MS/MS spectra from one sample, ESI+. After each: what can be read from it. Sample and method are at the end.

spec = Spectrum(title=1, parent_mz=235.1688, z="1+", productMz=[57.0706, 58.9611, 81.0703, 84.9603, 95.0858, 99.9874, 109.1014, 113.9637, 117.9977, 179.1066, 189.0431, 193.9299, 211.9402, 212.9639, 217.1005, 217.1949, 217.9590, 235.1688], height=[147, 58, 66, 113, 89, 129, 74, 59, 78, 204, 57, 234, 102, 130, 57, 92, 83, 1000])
Ion formula probably C15H23O2+. Elutes at 2.9 min.

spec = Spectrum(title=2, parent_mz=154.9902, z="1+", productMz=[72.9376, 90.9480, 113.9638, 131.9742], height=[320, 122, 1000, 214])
Likely inorganic or metal-containing ion. (p = 0.80). Elutes at 2.9 min.

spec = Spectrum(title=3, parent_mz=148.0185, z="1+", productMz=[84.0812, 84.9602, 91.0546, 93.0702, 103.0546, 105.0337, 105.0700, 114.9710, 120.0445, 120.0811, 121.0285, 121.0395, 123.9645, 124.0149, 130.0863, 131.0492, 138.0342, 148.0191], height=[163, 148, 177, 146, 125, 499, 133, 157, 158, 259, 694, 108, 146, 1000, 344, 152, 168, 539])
Ion formula probably C11H2N+. May be an in-source fragment. Elutes at 2.9 min.

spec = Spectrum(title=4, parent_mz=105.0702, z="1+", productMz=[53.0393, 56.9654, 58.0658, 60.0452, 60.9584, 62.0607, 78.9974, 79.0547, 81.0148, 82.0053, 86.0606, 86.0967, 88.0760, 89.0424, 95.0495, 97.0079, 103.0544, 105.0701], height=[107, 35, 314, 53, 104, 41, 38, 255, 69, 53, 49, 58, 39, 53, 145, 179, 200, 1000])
By mass alone: 103.0544 C8H7+, 79.0547 C6H7+. No formula scored well. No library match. Elutes at 2.9 min.

spec = Spectrum(title=5, parent_mz=265.1044, z="1+", productMz=[55.0549, 57.0705, 59.0498, 67.0547, 69.0706, 81.0703, 83.0860, 95.0857, 97.1015, 107.0857, 109.1014, 121.1012, 135.0028, 135.1169, 149.1321, 242.8901, 247.2419, 265.1043], height=[65, 96, 65, 72, 194, 155, 159, 190, 94, 59, 122, 105, 325, 127, 91, 107, 167, 1000], annotation=["C4H7+", "C4H9+", "C3H7O+", "C5H7+ (loss of C7H11NaO5)", "C5H9+ (loss of C7H9NaO5)", "C6H9+ (loss of C6H9NaO5)", "C6H11+ (loss of C6H7NaO5)", "C7H11+ (loss of C5H7NaO5)", "C7H13+ (loss of C5H5NaO5)", "C8H11+ (loss of C4H7NaO5)", "C8H13+ (loss of C4H5NaO5)", "C9H13+ (loss of C3H5NaO5)", "", "C10H15+ (loss of C2H3NaO5)", "", "", "", "C12H18NaO5+ precursor"])
The ion is C12H18NaO5+. Another ion of the same compound would help confirm this. (p = 0.92). Elutes at 2.9 min.

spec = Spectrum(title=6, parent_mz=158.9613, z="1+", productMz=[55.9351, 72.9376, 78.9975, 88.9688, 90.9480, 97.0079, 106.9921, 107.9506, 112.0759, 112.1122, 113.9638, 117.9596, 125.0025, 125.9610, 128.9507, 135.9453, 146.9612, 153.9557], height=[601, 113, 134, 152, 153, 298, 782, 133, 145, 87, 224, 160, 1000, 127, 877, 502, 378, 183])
Likely iron adduct ion: FeC3H5NO3+. (p = 0.95). Elutes at 2.9 min.

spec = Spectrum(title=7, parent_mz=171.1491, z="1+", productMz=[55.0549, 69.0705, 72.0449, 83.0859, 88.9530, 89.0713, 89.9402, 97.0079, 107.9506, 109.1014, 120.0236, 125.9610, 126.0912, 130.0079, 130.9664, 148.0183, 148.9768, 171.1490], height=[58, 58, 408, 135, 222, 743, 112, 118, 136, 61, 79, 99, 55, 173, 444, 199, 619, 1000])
[M+H]+ of C9H18N2O; best candidate, uncertain: 3-Cyclohexyl-1,1-dimethylurea, CN(C)C(=O)NC1CCCCC1. Elutes at 2.9 min.

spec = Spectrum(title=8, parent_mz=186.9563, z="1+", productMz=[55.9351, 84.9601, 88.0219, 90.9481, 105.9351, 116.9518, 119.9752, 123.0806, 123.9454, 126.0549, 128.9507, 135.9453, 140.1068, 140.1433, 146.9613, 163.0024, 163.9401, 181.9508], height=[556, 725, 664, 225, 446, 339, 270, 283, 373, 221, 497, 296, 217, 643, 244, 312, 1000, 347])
Likely inorganic or metal-containing ion. A better scan would help confirm this. (p = 0.78). Elutes at 2.9 min.

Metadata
Acquired on: Q Exactive
Sample metadata: run type: standard; method: C18 positive ESI Q Exactive Plus
Title: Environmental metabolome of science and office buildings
